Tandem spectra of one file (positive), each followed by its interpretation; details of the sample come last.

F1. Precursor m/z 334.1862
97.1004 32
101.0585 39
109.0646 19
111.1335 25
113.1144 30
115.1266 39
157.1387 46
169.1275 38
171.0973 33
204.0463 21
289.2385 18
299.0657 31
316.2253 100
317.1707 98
Low-mass fragments fit 97.1004 C7H13+. No confident formula. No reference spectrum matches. Elutes at 15.9 min.

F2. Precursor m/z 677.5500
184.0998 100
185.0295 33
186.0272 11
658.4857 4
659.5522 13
Tentative composition C37H76N2O6P+. What was isolated is the M+2 isotope of that ion. Confidence 0.67. Elutes at 16.0 min.

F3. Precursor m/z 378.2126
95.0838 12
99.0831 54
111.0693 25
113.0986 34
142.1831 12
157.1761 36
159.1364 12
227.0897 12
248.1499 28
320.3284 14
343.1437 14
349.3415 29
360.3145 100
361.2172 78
Tentative composition C17H32NO8+. A better scan would help confirm this. Elutes at 16.1 min.

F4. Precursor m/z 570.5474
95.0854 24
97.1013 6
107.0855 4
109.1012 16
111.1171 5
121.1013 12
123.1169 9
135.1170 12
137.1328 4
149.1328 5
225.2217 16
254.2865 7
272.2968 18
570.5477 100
Low-mass fragments fit 149.1328 C11H17+, 135.1170 C10H15+, 123.1169 C9H15+, 121.1013 C9H13+, 111.1171 C8H15+, 109.1012 C8H13+, 97.1013 C7H13+, 95.0854 C7H11+. No confident formula. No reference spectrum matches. Elutes at 16.1 min.

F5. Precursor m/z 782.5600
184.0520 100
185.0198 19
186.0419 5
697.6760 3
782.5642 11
A weak lead: PC 36:5, C44H78NO8P, [M+H]+. What was isolated is the M+2 isotope of that ion. Confidence 0.68. Elutes at 16.3 min.

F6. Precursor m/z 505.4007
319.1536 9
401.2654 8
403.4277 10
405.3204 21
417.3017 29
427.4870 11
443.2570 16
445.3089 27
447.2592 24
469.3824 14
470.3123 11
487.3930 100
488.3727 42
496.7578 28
Mass differences fit NH3 to 488.3727. Tentative composition C30H53N2O4+. Elutes at 16.3 min.

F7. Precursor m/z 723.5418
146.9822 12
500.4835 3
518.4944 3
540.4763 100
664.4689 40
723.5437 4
Mass differences fit C3H9N to 664.4689. Fragment formulas: 664.4689 C36H68NNaO6P+, 146.9822 C2H5NaO4P+. A weak lead: SM 34:2;O2, C39H77N2O6P, [M+Na]+. Confidence 0.55. Elutes at 16.4 min.

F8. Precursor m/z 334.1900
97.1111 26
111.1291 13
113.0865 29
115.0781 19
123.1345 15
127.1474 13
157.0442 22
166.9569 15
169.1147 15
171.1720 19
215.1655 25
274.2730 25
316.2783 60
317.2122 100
Low-mass fragments fit 127.1474 C9H19+. No confident formula. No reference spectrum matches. Elutes at 16.5 min.

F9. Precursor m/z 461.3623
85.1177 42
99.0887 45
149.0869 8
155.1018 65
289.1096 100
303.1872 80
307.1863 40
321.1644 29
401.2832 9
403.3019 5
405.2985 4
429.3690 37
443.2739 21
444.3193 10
Tentative composition C29H49O4+. A better scan would help confirm this. Much of the strong signal is not assigned to this ion. Elutes at 16.5 min.

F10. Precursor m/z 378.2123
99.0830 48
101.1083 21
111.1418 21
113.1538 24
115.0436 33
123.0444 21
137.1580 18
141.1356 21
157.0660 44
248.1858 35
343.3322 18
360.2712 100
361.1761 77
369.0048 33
Low-mass fragments fit 123.0444 C7H7O2+. No confident formula. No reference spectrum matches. Elutes at 16.5 min.

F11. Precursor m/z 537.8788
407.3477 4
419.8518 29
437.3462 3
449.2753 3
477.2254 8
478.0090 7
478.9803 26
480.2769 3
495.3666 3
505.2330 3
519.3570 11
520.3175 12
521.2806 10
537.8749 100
Reads as inorganic or metal-containing ion. A better scan would help confirm this. Confidence 0.78. Elutes at 16.6 min.

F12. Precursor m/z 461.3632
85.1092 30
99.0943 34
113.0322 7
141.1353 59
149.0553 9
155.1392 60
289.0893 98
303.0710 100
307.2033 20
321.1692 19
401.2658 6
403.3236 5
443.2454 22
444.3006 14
Tentative composition C29H49O4+. A better scan would help confirm this. Much of the strong signal is not assigned to this ion. Elutes at 17.0 min.

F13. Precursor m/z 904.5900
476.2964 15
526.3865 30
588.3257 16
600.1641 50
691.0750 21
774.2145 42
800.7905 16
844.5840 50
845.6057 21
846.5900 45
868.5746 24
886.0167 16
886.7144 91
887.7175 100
Tentative composition C47H87NO13P+. Elutes at 17.1 min.

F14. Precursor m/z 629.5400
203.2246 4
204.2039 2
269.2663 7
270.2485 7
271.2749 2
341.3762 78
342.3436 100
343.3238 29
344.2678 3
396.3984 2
Tentative composition C41H71O4+. What was isolated is the M+2 isotope of that ion. Elutes at 17.1 min.

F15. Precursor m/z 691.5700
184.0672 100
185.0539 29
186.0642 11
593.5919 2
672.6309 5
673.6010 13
Reads as inorganic or metal-containing ion. A better scan would help confirm this. Confidence 0.60. Elutes at 17.2 min.

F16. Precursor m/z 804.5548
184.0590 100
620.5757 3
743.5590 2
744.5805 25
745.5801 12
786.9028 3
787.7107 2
Ion C44H80NNaO8P+, likely [M+Na]+ of C44H80NO8P; structure open. Likely class: Glycerophospholipids. A better scan would help confirm this. Confidence 0.82. Elutes at 17.2 min.

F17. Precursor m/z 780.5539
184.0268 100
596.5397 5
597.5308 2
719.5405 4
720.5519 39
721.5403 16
Tentative composition C44H79NO8P+. A better scan would help confirm this. Elutes at 17.3 min.

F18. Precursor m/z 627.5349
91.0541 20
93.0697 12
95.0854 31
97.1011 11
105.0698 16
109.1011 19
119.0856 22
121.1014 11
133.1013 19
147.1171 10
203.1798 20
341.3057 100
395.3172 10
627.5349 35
Fragment formulas: 341.3057 C21H41O3+, 203.1798 C15H23+, 119.0856 C9H11+, 95.0854 C7H11+. Tentative composition C41H71O4+. Elutes at 17.4 min.

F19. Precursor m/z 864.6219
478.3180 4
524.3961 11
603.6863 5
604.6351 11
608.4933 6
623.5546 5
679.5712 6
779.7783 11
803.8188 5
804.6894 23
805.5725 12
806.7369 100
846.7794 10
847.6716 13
Tentative composition C46H90NO11S+. A better scan would help confirm this. Much of the strong signal is not assigned to this ion. Elutes at 17.5 min.

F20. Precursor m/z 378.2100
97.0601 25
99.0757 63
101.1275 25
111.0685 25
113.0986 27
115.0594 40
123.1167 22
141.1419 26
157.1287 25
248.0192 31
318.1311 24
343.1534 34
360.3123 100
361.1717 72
Tentative composition C17H32NO8+. A better scan would help confirm this. Elutes at 17.6 min.

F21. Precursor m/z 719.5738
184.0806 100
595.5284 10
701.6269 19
Tentative composition C39H80N2O7P+. A better scan would help confirm this. Elutes at 17.6 min.

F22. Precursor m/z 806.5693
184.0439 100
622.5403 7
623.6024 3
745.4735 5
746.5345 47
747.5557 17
Ion C46H81NO8P+, likely [M+H]+ of C46H80NO8P; structure open. Likely class: Glycerophospholipids. Confidence 0.72. Elutes at 17.6 min.

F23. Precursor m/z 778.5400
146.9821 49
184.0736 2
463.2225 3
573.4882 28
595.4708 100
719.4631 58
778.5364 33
Assigned ions: 719.4631 C39H69NaO8P+, 146.9821 C2H5NaO4P+. Tentative composition C42H78NNaO8P+. Likely class: Glycerophospholipids. Confidence 0.51. Elutes at 17.7 min.

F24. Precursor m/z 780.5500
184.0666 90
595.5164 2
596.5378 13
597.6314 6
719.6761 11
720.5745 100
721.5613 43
Tentative composition C44H79NO8P+. Elutes at 17.8 min.

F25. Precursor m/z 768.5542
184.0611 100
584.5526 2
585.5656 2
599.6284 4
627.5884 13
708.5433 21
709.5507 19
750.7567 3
Tentative composition C43H79NO8P+. A better scan would help confirm this. Confidence 0.63. Elutes at 17.9 min.

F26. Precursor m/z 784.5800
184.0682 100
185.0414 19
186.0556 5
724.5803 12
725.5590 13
Tentative composition C44H83NO8P+. A better scan would help confirm this. Much of the strong signal is not assigned to this ion. Elutes at 18.0 min.

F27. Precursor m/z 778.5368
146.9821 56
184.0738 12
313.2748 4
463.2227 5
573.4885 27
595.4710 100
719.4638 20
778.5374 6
Mass differences fit C3H9N to 719.4638. Tentative composition C42H78NNaO8P+. Likely class: Glycerophospholipids. Confidence 0.51. Elutes at 18.1 min.

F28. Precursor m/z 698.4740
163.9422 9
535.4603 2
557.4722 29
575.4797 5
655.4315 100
Ion C36H70NNaO8P+, likely [M+Na]+ of C36H70NO8P; structure open. A better scan would help confirm this. Confidence 0.93. Elutes at 18.2 min.

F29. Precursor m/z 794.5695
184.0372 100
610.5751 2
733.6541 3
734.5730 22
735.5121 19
Ion C45H81NO8P+, likely [M+H]+ of C45H80NO8P; structure open. Likely class: Glycerophospholipids. Confidence 0.90. Elutes at 18.2 min.

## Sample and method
MS platform: LTQ Velos ETD
Method: LC-MS/MS lipidomics positive mode
Run type: pooled QC
Project: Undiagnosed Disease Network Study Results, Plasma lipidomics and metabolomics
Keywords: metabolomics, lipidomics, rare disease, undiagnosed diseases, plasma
